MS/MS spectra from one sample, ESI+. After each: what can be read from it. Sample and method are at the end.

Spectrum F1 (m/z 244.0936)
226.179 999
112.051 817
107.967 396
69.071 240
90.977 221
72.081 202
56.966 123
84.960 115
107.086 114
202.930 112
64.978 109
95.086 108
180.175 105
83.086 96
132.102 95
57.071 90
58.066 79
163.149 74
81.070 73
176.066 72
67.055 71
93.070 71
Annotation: Best ion formula, uncertain: C12H15NNaO3+. This ion alone may not settle the call. Some main peaks are unassigned, so the spectrum may be mixed. RT = 52.2 min

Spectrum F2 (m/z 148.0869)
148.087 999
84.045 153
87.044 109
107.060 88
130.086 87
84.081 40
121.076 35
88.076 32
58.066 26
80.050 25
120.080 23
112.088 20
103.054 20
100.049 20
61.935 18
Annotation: Best ion formula, uncertain: C8H10N3+. Possibly formed in the source. RT = 52.1 min

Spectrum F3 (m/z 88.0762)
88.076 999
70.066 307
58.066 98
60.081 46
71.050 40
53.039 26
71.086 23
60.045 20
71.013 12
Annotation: C4H10NO+; most likely C4H9NO as [M+H]+. No structure assigned. RT = 52.4 min.
Peak assignments: 53.039 C4H5+ loss of H2O + NH3; 58.066 C3H8N+ loss of CH2O; 60.045 C2H6NO+ loss of C2H4; 60.081 C3H10N+ loss of CO; 70.066 C4H8N+ loss of H2O; 71.050 C4H7O+ loss of NH3; 88.076 precursor
Candidates for C4H9NO [M+H]+, with the chance of each: 0.07 2-methylazetidin-2-ol, CC1(O)CCN1; 0.05 3-aminobut-3-en-2-ol, C=C(N)C(C)O; 0.03 1-imino-2-methylpropan-2-ol, CC(C)(O)C=N; 0.85 not listed

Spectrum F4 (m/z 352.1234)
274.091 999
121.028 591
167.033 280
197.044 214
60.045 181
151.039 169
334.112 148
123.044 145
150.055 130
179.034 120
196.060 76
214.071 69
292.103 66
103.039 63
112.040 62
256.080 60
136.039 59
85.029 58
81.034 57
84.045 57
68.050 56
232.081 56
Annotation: C13H22NO10+; most likely C13H21NO10 as [M+H]+. No structure assigned. Likely class: Organooxygen compounds. RT = 52.2 min.
Peak assignments: 60.045 C2H6NO+; 68.050 C4H6N+; 81.034 C5H5O+; 84.045 C4H6NO+; 85.029 C4H5O2+; 103.039 C4H7O3+; 112.040 C5H6NO2+; 121.028 C7H5O2+; 123.044 C7H7O2+; 136.039 C7H6NO2+; 150.055 C8H8NO2+; 151.039 C8H7O3+; 167.033 C8H7O4+ loss of C5H15NO6; 179.034 C9H7O4+ loss of C4H15NO6; 214.071 C9H12NO5+ loss of C4H10O5; 232.081 C9H14NO6+ loss of C4H8O4; 292.103 C11H18NO8+ loss of C2H4O2
Candidates for C13H21NO10 [M+H]+, with the chance of each: 0.28 N-Acetyl-9-O-acetylneuraminic acid, CC(=O)NC1C(O)CC(O)(C(=O)O)OC1C(O)C(O)COC(C)=O; 0.12 CC(=O)NC1C(OC(C)=O)CC(O)(C(=O)O)OC1C(O)C(O)CO; 0.07 7-O-Acetyl-N-acetylneuraminic acid, CC(=O)NC1C(O)CC(O)(C(=O)O)OC1C(OC(C)=O)C(O)CO; 0.04 CC(=O)NC1C(O)CC(OC(C)=O)(C(=O)O)OC1C(O)C(O)CO; 0.03 CC(=O)N(C(C)=O)C1C(O)CC(O)(C(=O)O)OC1C(O)C(O)CO; 0.46 not listed

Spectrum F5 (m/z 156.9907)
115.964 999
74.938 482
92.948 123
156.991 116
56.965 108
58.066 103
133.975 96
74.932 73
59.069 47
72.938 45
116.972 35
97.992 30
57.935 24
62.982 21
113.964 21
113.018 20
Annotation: Reads as inorganic or metal-containing ion. RT = 52.1 min

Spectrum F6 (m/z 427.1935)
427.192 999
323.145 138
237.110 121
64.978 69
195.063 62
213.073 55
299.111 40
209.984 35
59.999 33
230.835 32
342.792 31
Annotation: C19H32NaO9+; most likely C19H32O9 as [M+Na]+. No structure assigned. Likely class: Carboxylic acids and derivatives. RT = 52.3 min.
Peak assignments: 195.063 C8H12NaO4+; 213.073 C8H14NaO5+; 237.110 C11H18NaO4+ loss of C8H14O5; 299.111 C12H20NaO7+ loss of C7H12O2; 427.192 precursor
Candidates for C19H32O9 [M+Na]+, with the chance of each: 0.20 CC(O)CC(=O)OC(C)CC(=O)OC(C)CC(=O)OC(C)CC(=O)OC(C)C (in silico); 0.80 not listed

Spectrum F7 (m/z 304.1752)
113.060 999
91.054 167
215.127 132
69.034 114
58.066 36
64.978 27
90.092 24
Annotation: [M+NH4]+ of C14H22O6, probably C=C(C)C(=O)OCCOCCOCCOC(=O)C(=C)C. Likely class: Carboxylic acids and derivatives. RT = 52.5 min.
Peak assignments: 69.034 C4H5O+ (piece *C(=O)C(=C)C); 91.054 C7H7+; 113.060 C6H9O2+ (piece *CCOC(=O)C(=C)C)
Candidates for C14H22O6 [M+NH4]+, with the chance of each: 0.74 C=C(C)C(=O)OCCOCCOCCOC(=O)C(=C)C; 0.26 not listed

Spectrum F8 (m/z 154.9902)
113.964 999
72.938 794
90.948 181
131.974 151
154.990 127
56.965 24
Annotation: Reads as inorganic or metal-containing ion. RT = 52.4 min

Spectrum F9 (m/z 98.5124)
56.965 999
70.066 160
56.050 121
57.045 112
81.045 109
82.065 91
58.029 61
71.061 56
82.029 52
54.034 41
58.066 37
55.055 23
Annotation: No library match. No confident formula. RT = 52.5 min

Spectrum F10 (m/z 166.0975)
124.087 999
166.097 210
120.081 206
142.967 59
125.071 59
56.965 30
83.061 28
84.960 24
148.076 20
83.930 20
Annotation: C8H12N3O+; most likely C8H11N3O as [M+H]+. No structure assigned. Likely class: Organonitrogen compounds. RT = 52.1 min.
Peak assignments: 124.087 C6H10N3+ loss of C2H2O; 125.071 C6H9N2O+ loss of C2H3N; 166.097 precursor

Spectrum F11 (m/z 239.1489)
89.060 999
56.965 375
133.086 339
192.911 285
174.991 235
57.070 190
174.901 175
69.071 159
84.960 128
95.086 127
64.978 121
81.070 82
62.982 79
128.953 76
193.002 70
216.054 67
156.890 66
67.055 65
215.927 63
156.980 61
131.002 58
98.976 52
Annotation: [M+H]+ of C10H22O6; a weak lead is pentaethylene glycol, OCCOCCOCCOCCOCCO or something close to it. RT = 52.3 min.
Peak assignments: 57.070 C4H9+ loss of C6H14O6; 67.055 C5H7+ loss of C5H16O6; 69.071 C5H9+ loss of C5H14O6; 81.070 C6H9+ loss of C4H14O6; 89.060 C4H9O2+ loss of C6H14O4; 95.086 C7H11+ loss of C3H12O6; 133.086 C6H13O3+ loss of C4H10O3
Candidates for C10H22O6 [M+H]+, with the chance of each: 0.32 pentaethylene glycol, OCCOCCOCCOCCOCCO; 0.68 not listed

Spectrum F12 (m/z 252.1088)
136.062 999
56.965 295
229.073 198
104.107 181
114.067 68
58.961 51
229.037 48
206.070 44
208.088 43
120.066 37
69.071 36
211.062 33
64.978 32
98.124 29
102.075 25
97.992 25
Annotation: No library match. Ranked ion formulas (unconfirmed): C10H14N5O3+ 0.37. Low-mass fragments fit 136.062 C5H6N5+, 114.067 C4H8N3O+, 104.107 C5H14NO+. RT = 52.3 min

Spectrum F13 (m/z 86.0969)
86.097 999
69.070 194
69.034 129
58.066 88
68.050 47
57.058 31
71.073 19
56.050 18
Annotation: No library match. No confident formula. Mass differences fit NH3 to 69.070, C2H4 to 58.066. RT = 52.0 min

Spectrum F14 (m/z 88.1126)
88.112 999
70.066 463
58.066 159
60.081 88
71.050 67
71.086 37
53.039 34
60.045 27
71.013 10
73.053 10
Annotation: C5H14N+; most likely C5H13N as [M+H]+. No structure assigned. RT = 52.2 min

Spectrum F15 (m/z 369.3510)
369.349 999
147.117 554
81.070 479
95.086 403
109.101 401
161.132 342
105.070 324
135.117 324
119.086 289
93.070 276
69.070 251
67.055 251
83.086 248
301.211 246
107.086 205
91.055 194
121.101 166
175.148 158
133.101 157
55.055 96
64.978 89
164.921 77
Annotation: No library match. No confident formula. Low-mass fragments fit 161.132 C12H17+, 147.117 C11H15+, 135.117 C10H15+, 133.101 C10H13+, 121.101 C9H13+, 119.086 C9H11+, 109.101 C8H13+, 107.086 C8H11+, 105.070 C8H9+, 95.086 C7H11+, 93.070 C7H9+, 91.055 C7H7+, 83.086 C6H11+, 81.070 C6H9+. RT = 52.5 min

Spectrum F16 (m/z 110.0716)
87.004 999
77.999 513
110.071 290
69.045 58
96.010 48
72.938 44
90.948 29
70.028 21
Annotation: C5H8N3+; most likely C5H7N3 as [M+H]+. No structure assigned. Some main peaks are unassigned, so the spectrum may be mixed. RT = 52.3 min

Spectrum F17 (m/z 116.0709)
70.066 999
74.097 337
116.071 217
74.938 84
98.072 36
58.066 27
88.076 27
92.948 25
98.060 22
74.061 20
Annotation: [M+H]+ of C5H9NO2, probably Proline, O=C(O)C1CCCN1. Likely class: Carboxylic acids and derivatives. RT = 52.1 min.
Peak assignments: 70.066 C4H8N+ pyrrolinium (proline/pyrrolidine immonium); 116.071 precursor
Candidates for C5H9NO2 [M+H]+, with the chance of each: 0.81 Proline, O=C(O)C1CCCN1; 0.03 2-(prop-1-enylamino)acetic acid, CC=CNCC(=O)O; 0.16 not listed

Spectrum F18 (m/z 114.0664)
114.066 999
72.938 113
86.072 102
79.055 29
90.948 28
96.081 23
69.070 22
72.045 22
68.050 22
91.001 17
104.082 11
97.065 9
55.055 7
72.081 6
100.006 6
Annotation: Composition C4H8N3O+; not identified further. RT = 52.1 min

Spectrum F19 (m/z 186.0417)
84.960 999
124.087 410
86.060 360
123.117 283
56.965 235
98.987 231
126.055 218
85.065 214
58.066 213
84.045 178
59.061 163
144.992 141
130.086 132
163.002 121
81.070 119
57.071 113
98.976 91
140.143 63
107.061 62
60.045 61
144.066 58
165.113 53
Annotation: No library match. No confident formula. Low-mass fragments fit 126.055 C6H8NO2+, 107.061 C6H7N2+, 84.045 C4H6NO+, 81.070 C6H9+. RT = 52.1 min

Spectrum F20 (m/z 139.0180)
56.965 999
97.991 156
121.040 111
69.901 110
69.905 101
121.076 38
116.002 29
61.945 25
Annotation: Probably not a sample metabolite as such: calcium adduct ion, CaC4H7N2O+. RT = 52.1 min

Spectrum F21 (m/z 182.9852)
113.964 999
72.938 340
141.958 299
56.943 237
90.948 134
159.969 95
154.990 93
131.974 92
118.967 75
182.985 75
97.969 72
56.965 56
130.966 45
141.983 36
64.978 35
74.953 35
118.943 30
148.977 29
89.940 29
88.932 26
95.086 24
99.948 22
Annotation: Reads as inorganic or metal-containing ion. RT = 52.3 min

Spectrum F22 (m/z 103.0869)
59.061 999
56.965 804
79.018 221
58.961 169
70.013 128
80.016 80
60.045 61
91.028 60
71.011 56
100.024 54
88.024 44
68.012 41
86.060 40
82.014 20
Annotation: Best ion formula, uncertain: C4H11N2O+. This ion alone may not settle the call. Some main peaks are unassigned, so the spectrum may be mixed. RT = 52.1 min

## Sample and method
MS platform: Q Exactive Plus
Run type: blank
Dataset: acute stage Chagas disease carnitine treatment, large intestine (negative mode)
